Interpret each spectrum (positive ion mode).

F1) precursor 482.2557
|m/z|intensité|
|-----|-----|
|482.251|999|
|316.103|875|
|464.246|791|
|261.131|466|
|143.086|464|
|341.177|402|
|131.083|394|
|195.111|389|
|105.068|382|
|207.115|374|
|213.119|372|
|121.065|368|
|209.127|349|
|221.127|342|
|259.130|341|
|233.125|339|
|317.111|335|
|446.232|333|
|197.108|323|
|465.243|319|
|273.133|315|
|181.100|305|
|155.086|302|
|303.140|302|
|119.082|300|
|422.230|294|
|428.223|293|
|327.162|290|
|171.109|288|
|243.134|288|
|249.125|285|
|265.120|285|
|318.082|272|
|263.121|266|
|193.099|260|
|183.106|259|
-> Ion formula probably C28H36NO6+. This scan alone may not settle the call. Retention time: 176 s.
Annotated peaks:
- m/z 105.068 C8H9+
- m/z 121.065 C8H9O+
- m/z 143.086 C11H11+
- m/z 155.086 C12H11+
- m/z 181.100 C14H13+
- m/z 207.115 C16H15+
- m/z 249.125 C18H17O+
- m/z 259.130 C16H19O3+
- m/z 261.131 C12H21O6+
- m/z 265.120 C18H17O2+
- m/z 273.133 C13H21O6+
- m/z 303.140 C21H19O2+
- m/z 327.162 C20H23O4+
- m/z 341.177 C21H25O4+
- m/z 422.230 C26H32NO4+ (C2H4O2 lost)
- m/z 428.223 C28H30NO3+ (3 H2O lost)
- m/z 446.232 C28H32NO4+ (2 H2O lost)
- m/z 464.246 C28H34NO5+ (H2O lost)
- m/z 482.251 precursor

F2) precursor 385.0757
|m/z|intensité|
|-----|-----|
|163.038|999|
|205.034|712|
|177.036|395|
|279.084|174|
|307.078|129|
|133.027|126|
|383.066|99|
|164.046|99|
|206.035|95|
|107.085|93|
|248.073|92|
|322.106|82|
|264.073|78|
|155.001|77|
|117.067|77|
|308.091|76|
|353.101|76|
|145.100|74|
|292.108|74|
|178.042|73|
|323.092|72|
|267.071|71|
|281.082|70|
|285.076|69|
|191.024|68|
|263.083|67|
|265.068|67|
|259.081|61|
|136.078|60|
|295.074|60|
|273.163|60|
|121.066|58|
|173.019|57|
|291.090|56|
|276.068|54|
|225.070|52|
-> Candidate ion formulas, none certain: C12H21N2O8S2+, score 0.13. Retention time: 177 s.

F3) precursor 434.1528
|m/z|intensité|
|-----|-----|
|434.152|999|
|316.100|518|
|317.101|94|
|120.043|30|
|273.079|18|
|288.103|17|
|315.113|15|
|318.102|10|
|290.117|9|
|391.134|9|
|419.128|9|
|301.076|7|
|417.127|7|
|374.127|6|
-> Candidate ion formulas, none certain: C27H20N3O3+, score 0.33. Retention time: 191 s.

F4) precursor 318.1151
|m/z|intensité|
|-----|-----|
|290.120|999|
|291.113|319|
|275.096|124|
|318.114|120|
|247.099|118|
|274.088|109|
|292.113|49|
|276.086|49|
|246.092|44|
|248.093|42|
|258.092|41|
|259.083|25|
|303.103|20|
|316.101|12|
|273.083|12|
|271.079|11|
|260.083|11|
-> The ion is C20H16NO3+. This scan alone may not settle the call. Retention time: 201 s.
Annotated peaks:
- m/z 246.092 C17H12NO+ (C3H4O2 lost)
- m/z 258.092 C18H12NO+ (C2H4O2 lost)
- m/z 274.088 C18H12NO2+ (C2H4O lost)
- m/z 290.120 C19H16NO2+ (CO lost)
- m/z 318.114 precursor

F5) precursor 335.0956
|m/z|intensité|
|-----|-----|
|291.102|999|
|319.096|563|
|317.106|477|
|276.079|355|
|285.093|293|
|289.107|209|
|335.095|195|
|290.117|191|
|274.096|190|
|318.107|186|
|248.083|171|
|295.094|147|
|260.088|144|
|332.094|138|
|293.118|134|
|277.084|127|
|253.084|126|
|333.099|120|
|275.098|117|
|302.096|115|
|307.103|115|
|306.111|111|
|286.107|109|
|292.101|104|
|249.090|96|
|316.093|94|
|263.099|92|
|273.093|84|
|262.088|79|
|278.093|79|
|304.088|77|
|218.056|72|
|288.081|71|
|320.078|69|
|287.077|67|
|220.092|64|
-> Ion formula probably C20H15O5+. This scan alone may not settle the call. Retention time: 211 s.

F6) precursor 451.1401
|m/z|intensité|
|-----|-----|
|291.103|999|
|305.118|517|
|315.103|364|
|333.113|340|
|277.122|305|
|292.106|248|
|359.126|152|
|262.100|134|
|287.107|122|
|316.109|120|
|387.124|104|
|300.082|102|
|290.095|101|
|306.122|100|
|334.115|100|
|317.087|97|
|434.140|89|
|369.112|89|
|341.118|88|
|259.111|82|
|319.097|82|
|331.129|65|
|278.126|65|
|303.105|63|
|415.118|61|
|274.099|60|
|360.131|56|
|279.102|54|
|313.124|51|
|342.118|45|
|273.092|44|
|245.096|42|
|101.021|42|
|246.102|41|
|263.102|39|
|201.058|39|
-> Neutral losses: CH2O2 + H2O to 387.124. Candidate ion formulas, none certain: C20H24ClN4O6+, score 0.09. Retention time: 220 s.

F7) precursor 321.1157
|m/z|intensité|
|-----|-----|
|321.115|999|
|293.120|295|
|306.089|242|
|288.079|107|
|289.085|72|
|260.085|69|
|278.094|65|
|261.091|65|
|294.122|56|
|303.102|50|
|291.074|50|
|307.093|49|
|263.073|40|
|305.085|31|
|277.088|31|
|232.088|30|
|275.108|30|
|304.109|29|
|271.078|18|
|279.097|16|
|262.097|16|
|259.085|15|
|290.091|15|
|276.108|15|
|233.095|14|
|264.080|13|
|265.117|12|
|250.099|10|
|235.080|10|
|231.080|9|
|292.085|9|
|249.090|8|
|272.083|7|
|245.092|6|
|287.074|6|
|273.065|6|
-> Ion formula probably C20H17O4+. Retention time: 221 s.
Annotated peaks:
- m/z 233.095 C17H13O+ (C3H4O3 lost)
- m/z 261.091 C18H13O2+ (C2H4O2 lost)
- m/z 263.073 C17H11O3+ (C3H6O lost)
- m/z 271.078 C19H11O2+ (CH6O2 lost)
- m/z 275.108 C19H15O2+ (CH2O2 lost)
- m/z 277.088 C18H13O3+ (C2H4O lost)
- m/z 289.085 C19H13O3+ (CH4O lost)
- m/z 293.120 C19H17O3+ (CO lost)
- m/z 303.102 C20H15O3+ (H2O lost)
- m/z 321.115 precursor

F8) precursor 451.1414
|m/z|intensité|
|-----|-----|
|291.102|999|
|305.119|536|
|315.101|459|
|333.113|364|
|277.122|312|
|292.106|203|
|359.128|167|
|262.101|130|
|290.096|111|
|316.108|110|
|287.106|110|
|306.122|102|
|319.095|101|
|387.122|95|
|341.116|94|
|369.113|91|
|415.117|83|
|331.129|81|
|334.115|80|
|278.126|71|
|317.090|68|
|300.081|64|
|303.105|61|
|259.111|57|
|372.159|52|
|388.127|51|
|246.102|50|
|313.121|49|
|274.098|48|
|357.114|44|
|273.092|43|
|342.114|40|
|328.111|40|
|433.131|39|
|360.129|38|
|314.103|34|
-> Neutral losses: C5H8O4 to 319.095. Candidate ion formulas, none certain: C26H19N4O4+, score 0.31. Retention time: 222 s.

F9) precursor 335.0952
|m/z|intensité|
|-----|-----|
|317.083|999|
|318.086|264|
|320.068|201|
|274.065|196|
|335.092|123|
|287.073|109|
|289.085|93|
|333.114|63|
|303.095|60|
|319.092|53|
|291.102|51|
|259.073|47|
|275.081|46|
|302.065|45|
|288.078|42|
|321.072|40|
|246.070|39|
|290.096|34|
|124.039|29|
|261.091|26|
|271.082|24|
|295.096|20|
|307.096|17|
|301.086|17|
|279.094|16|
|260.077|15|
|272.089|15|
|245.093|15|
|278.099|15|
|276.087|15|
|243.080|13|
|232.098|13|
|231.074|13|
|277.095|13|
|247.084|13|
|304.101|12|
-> Probably not a sample metabolite as such: iron adduct ion, FeC16H23O4+. Retention time: 223 s.

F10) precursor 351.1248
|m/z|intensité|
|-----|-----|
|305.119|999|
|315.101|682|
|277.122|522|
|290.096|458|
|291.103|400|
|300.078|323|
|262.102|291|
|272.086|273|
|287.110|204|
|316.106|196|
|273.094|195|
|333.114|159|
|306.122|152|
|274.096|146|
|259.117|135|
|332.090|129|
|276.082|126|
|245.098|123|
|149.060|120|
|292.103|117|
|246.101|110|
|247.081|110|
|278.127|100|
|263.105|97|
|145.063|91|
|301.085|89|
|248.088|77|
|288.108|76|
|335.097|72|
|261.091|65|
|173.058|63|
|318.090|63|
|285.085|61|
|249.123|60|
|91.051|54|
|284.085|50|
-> Likely formula C21H18O5 ([M+H]+, ion C21H19O5+). Retention time: 229 s.
Annotated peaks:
- m/z 145.063 C10H9O+
- m/z 149.060 C9H9O2+
- m/z 173.058 C11H9O2+
- m/z 245.098 C18H13O+
- m/z 261.091 C18H13O2+ (C3H6O3 lost)
- m/z 273.094 C19H13O2+ (C2H6O3 lost)
- m/z 277.122 C19H17O2+ (C2H2O3 lost)
- m/z 287.110 C20H15O2+ (CH2O2 + H2O lost)
- m/z 291.103 C19H15O3+ (C2H4O2 lost)
- m/z 301.085 C20H13O3+ (CH6O2 lost)
- m/z 305.119 C20H17O3+ (CH2O2 lost)
- m/z 315.101 C21H15O3+ (2 H2O lost)
- m/z 333.114 C21H17O4+ (H2O lost)

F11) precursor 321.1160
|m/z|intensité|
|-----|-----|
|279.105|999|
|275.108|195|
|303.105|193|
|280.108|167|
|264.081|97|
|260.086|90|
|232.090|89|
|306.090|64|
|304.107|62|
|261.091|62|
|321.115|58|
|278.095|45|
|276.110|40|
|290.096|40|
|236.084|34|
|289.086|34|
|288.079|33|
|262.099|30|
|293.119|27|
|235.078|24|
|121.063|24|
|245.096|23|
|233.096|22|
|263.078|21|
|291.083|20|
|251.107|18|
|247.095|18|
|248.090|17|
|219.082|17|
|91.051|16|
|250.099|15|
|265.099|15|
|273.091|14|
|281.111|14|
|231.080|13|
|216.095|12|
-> Ion formula probably C20H17O4+. Retention time: 230 s.
Annotated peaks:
- m/z 261.091 C18H13O2+ (C2H4O2 lost)
- m/z 275.108 C19H15O2+ (CH2O2 lost)
- m/z 279.105 C18H15O3+ (C2H2O lost)
- m/z 303.105 C20H15O3+ (H2O lost)
- m/z 321.115 precursor

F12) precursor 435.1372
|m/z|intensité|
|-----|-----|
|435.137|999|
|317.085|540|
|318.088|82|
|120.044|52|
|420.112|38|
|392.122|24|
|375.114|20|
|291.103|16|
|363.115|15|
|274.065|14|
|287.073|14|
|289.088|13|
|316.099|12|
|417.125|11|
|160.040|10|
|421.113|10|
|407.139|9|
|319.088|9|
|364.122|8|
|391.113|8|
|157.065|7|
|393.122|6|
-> Candidate ion formulas, none certain: C27H19N2O4+, score 0.32; C15H23N4O11+, score 0.32. Retention time: 230 s.

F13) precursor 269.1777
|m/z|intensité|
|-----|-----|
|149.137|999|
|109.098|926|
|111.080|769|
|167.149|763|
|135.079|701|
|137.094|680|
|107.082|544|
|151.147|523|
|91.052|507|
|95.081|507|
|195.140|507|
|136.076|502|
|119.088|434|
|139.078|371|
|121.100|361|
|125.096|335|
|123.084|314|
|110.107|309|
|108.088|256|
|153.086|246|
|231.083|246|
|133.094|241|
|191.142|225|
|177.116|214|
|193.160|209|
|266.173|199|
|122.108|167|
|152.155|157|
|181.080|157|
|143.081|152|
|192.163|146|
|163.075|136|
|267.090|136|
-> The ion is C15H25O4+. This scan alone may not settle the call. Much of the strong signal is not assigned to this ion. Retention time: 231 s.

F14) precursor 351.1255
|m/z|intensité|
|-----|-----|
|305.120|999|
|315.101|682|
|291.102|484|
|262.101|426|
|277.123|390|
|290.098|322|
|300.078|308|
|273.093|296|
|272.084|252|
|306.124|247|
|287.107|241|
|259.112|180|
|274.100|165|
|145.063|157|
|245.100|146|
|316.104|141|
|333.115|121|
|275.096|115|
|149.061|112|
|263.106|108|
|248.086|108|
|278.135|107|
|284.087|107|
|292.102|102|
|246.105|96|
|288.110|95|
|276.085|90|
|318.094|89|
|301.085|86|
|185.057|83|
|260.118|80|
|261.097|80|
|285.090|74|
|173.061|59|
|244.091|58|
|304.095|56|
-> Likely formula C21H18O5 ([M+H]+, ion C21H19O5+). Retention time: 232 s.
Annotated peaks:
- m/z 145.063 C10H9O+
- m/z 149.061 C9H9O2+
- m/z 173.061 C11H9O2+
- m/z 259.112 C19H15O+ (C2H4O4 lost)
- m/z 273.093 C19H13O2+ (C2H6O3 lost)
- m/z 277.123 C19H17O2+ (C2H2O3 lost)
- m/z 285.090 C20H13O2+ (CH6O3 lost)
- m/z 287.107 C20H15O2+ (CH2O2 + H2O lost)
- m/z 291.102 C19H15O3+ (C2H4O2 lost)
- m/z 301.085 C20H13O3+ (CH6O2 lost)
- m/z 305.120 C20H17O3+ (CH2O2 lost)
- m/z 315.101 C21H15O3+ (2 H2O lost)
- m/z 333.115 C21H17O4+ (H2O lost)

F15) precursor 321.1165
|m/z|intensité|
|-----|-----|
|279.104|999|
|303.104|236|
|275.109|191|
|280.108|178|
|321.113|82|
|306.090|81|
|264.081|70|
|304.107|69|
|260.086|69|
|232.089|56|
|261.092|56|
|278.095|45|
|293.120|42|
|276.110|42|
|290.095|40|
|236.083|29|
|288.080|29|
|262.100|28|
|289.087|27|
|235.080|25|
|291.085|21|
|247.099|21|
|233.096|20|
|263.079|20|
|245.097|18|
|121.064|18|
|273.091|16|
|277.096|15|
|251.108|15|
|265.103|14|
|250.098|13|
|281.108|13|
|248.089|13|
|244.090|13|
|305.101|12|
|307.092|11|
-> Ion formula probably C20H17O4+. Retention time: 233 s.
Annotated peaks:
- m/z 261.092 C18H13O2+ (C2H4O2 lost)
- m/z 275.109 C19H15O2+ (CH2O2 lost)
- m/z 279.104 C18H15O3+ (C2H2O lost)
- m/z 293.120 C19H17O3+ (CO lost)
- m/z 303.104 C20H15O3+ (H2O lost)
- m/z 321.113 precursor

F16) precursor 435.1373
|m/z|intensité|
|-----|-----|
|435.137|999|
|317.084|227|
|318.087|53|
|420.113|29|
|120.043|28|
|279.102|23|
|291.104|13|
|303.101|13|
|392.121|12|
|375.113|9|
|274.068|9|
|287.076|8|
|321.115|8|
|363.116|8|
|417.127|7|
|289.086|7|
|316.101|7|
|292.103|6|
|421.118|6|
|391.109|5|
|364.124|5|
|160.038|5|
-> Candidate ion formulas, none certain: C15H23N4O11+, score 0.36. Retention time: 233 s.

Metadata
Organism: Streptomyces sp. QL37
Instrument: microTOF LC
Preparation in this study: Culture extracts diluted 1:10 and analysed by microTOF LC-MS; media controls diluted 1:10 or 1:100.
This injection: medium: R5 medium; genotype: empty vector pSET152
Study: Streptomyces species QL37 standards
Repository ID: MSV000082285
